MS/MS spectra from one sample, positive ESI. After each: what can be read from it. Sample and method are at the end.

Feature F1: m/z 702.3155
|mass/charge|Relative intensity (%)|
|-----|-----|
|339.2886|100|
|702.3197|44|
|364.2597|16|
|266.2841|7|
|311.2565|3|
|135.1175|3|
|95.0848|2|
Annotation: Candidate ion formulas, none certain: C39H45FN3O8+ (score 0.84, explains 71%). Top candidate: [M+H]+ of C39H44FN3O8. Elutes at 3580 s.

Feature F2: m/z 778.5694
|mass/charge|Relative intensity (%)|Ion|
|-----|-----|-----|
|392.3267|100|C21H47NO3P+|
|387.2894|35|C25H39O3+|
|420.3491|21||
|734.5747|17||
|760.6131|16||
|735.5436|7||
|637.6238|5||
|359.2593|4||
|654.6127|3||
|294.3156|3||
|653.6256|2||
|418.3054|2||
Annotation: Ion formula probably C45H81NO7P+. Estimated probability 0.71. Elutes at 3589 s.

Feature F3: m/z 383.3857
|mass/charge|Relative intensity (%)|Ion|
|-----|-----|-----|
|327.0773|100||
|103.0749|39|C5H11O2+|
|97.1007|24|C7H13+|
|95.0850|22|C7H11+|
|135.1165|20|C10H15+|
|121.1009|17|C9H13+|
|149.1322|17|C11H17+|
|139.1115|16|C9H15O+|
|117.0907|15|C6H13O2+|
|109.1007|15|C8H13+|
|125.0957|14|C8H13O+|
|153.1272|13|C10H17O+|
|163.1478|12|C12H19+|
|383.3850|11|C25H51O2+ precursor|
|107.0851|10|C8H11+|
|97.0643|10|C6H9O+|
|111.1165|9|C8H15+|
|93.0694|9|C7H9+|
|111.0801|8|C7H11O+|
|123.1165|7|C9H15+|
|131.1064|7|C7H15O2+|
|101.0593|7|C5H9O2+|
Annotation: Likely formula C25H50O2 ([M+H]+, ion C25H51O2+). Estimated probability 0.87. Elutes at 3589 s.
Ranked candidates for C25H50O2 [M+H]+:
0.38 Methyl tetracosanoate, CCCCCCCCCCCCCCCCCCCCCCCC(=O)OC
0.62 other

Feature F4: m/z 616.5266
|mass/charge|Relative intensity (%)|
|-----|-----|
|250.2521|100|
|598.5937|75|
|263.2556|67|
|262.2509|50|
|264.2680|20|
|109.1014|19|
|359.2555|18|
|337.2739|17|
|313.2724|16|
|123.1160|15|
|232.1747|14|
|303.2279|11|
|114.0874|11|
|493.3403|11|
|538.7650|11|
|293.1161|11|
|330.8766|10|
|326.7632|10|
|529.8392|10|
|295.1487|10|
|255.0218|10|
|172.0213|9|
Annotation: Ion formula probably C39H70NO4+. Elutes at 3593 s.

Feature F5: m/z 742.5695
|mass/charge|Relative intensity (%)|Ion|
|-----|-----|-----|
|364.2520|100||
|379.3079|37|C23H41NO3+•|
|392.2883|33||
|683.5488|32||
|724.6531|29||
|404.3000|25||
|378.2783|22|C26H36NO+|
|390.3294|16||
|406.3159|12||
|351.2884|8|C22H39O3+|
|365.3456|7||
|184.0144|6|C7H7NO3P+|
|339.3000|5||
|601.6514|4||
|376.2448|4||
|353.3499|4||
|266.2186|3||
|418.3704|3||
|337.3115|3||
|371.4536|2||
|707.6851|2||
|682.5615|2||
Annotation: Probably PC O-34:3, C42H80NO7P, as [M+H]+. Estimated probability 0.76. Elutes at 3598 s.

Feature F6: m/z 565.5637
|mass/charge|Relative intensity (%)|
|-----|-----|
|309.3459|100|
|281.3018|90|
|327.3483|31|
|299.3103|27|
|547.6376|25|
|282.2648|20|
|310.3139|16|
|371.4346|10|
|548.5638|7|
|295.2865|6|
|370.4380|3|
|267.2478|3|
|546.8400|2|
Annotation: Composition C36H73N2O2+; not identified further. A better scan would help confirm this. Some main peaks are unassigned, so the spectrum may be mixed. Elutes at 3604 s.

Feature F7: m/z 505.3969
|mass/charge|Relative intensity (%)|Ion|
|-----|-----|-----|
|240.2678|100|C16H34N+|
|109.1007|60|C8H13+|
|95.0848|51|C7H11+|
|123.1162|41|C9H15+|
|97.1010|26|C7H13+|
|455.4554|25||
|111.1163|24|C8H15+|
|151.1476|18|C11H19+|
|149.1322|18|C11H17+|
|121.1005|17|C9H13+|
|268.2975|17||
|241.2704|16||
|135.1160|16|C10H15+|
|165.1642|15|C12H21+|
|137.1314|14|C10H17+|
|487.4894|13||
|163.1483|12|C12H19+|
|454.4630|11||
|206.8779|11||
|439.4289|10||
|191.1792|10|C14H23+|
|313.1829|9||
Annotation: Ion formula probably C30H53N2O4+. A better scan would help confirm this. Estimated probability 0.71. Elutes at 3606 s.

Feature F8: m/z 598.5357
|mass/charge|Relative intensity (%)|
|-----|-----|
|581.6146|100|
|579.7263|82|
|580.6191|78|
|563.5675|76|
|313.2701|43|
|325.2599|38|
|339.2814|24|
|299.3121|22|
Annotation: Ion formula probably C36H72NO5+. Elutes at 3609 s.

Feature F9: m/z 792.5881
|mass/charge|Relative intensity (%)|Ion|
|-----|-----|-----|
|184.0728|100|C5H15NO4P+|
|387.2882|39|C25H39O3+|
|185.0765|13||
|186.0771|12||
|406.3069|9|C21H45NO4P+|
|308.3302|9|C21H42N+|
|146.9814|8||
|95.0850|5|C7H11+|
|93.0693|4|C7H9+|
|361.2724|4||
|121.1008|4||
|124.9994|4||
|119.0852|4||
|91.0537|4||
|107.0850|3||
|133.1008|3||
|105.0694|3||
|109.1008|3||
|733.5115|3||
|131.0851|3||
|668.5950|2||
|187.0806|2||
Annotation: Ion formula probably C46H83NO7P+. A better scan would help confirm this. Estimated probability 0.72. Elutes at 3612 s.

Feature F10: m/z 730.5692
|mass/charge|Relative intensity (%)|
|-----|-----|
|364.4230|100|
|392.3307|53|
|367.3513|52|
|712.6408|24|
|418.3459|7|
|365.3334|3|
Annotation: Ion formula probably C41H81NO7P+. Some main peaks are unassigned, so the spectrum may be mixed. Elutes at 3626 s.

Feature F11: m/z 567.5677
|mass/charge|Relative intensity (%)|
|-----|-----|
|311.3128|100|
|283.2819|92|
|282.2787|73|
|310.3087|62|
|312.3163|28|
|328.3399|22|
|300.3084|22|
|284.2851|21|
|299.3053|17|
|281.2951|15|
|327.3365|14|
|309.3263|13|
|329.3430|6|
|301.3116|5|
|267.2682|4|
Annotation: Composition C36H73N2O2+; not identified further. The selected precursor is its M+2 isotope peak. Elutes at 3626 s.

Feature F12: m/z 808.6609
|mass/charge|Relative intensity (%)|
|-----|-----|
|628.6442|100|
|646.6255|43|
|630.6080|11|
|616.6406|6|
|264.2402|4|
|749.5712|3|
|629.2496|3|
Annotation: Composition C48H90NO8+; not identified further. A better scan would help confirm this. Elutes at 3631 s.

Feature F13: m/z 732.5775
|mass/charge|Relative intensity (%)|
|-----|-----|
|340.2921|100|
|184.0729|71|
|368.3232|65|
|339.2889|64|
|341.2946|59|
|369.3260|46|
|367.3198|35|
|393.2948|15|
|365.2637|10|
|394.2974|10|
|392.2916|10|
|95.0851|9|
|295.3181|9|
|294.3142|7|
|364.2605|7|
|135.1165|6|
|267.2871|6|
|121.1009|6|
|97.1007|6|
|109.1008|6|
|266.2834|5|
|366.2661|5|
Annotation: Small ions: 135.1165 C10H15+, 121.1009 C9H13+, 109.1008 C8H13+, 97.1007 C7H13+, 95.0851 C7H11+. Elutes at 3632 s.

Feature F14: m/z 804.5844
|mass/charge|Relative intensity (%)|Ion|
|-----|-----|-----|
|420.3820|100|C27H50NO2+|
|385.3380|29||
|786.6862|11||
|605.6548|6||
|184.0189|6||
|663.6749|4||
|760.6322|3||
|761.6841|3||
Annotation: Composition C47H83NO7P+; not identified further. A better scan would help confirm this. Estimated probability 0.98. Elutes at 3643 s.

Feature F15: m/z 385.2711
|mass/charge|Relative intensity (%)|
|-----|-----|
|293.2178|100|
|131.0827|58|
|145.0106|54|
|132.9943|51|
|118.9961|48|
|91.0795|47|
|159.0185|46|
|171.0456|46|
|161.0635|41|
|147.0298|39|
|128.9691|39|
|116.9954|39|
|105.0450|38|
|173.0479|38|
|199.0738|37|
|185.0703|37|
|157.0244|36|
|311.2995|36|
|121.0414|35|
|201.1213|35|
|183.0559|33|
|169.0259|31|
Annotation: Composition C25H37O3+; not identified further. A better scan would help confirm this. Some main peaks are unassigned, so the spectrum may be mixed. Elutes at 3652 s.

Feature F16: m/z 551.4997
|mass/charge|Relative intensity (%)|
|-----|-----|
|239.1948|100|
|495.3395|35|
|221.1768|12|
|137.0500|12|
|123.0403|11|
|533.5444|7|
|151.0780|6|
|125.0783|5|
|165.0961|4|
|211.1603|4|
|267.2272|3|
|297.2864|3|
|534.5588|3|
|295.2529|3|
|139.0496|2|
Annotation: Ion formula probably C35H67O4+. A better scan would help confirm this. Elutes at 3669 s.

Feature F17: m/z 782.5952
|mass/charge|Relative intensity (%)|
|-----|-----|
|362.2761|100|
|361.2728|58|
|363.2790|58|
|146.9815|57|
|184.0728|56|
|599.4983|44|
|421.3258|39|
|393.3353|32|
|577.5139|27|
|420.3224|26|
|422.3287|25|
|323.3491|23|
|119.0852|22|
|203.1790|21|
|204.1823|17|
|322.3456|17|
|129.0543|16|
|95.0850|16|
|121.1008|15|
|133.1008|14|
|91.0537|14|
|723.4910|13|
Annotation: Small ions: 133.1008 C10H13+, 129.0543 C6H9O3+, 121.1008 C9H13+, 119.0852 C9H11+, 95.0850 C7H11+, 91.0537 C7H7+. Elutes at 3670 s.

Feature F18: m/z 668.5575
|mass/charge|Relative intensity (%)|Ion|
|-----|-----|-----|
|283.2620|100|C18H35O2+|
|311.2936|93|C20H39O2+|
|650.6388|17||
|612.4583|15||
|328.1774|8||
|624.5499|5||
|284.2952|5|C18H38NO+|
|655.4708|4||
|208.2379|4||
|242.0825|4||
|278.0661|4||
|620.9803|4||
|379.8011|4||
|362.0583|4||
|346.1804|4||
Annotation: Ion formula probably C43H74NO4+. A better scan would help confirm this. Estimated probability 0.78. Elutes at 3673 s.

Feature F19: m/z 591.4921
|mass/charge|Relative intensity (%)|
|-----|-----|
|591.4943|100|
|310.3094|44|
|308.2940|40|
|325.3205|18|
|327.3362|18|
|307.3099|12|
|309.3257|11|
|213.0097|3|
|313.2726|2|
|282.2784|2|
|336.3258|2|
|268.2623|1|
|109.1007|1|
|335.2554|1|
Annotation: Ion formula probably C35H68NaO5+. Some main peaks are unassigned, so the spectrum may be mixed. Elutes at 3676 s.

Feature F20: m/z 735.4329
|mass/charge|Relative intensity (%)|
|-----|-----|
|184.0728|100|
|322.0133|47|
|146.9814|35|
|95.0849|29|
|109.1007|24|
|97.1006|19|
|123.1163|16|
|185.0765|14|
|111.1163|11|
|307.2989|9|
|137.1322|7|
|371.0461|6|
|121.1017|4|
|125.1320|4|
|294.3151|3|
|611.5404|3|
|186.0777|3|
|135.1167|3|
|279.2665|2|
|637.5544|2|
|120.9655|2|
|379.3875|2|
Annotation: Small ions: 137.1322 C10H17+, 123.1163 C9H15+, 111.1163 C8H15+, 109.1007 C8H13+, 97.1006 C7H13+, 95.0849 C7H11+. Elutes at 3679 s.

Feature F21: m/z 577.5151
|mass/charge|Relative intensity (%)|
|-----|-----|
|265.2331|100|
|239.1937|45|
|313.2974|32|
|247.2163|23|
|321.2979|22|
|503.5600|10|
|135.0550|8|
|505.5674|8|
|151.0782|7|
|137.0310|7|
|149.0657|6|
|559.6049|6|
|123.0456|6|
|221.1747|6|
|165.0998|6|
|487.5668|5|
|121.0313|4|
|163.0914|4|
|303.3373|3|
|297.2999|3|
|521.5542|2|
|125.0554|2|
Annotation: Composition C37H69O4+; not identified further. A better scan would help confirm this. Elutes at 3680 s.

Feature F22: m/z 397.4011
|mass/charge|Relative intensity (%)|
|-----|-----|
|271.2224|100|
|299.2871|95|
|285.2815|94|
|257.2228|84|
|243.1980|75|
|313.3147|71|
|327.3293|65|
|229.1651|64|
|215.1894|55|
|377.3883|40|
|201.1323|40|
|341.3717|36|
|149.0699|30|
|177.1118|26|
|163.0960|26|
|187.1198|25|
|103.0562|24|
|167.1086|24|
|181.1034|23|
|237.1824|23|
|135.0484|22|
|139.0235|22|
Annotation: Ion formula probably C26H53O2+. Some main peaks are unassigned, so the spectrum may be mixed. Elutes at 3682 s.

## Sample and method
Sample origin: Homo sapiens
Mass spectrometer: LTQ Orbitrap Velos
Preparation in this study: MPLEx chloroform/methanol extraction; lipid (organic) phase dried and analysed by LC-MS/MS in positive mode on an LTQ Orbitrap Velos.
Treatment: MERS-CoV delta16 mutant infection
Method: lipidomics, positive mode
Material: Calu-3 2B4 cells
Time: 24 hours
Study: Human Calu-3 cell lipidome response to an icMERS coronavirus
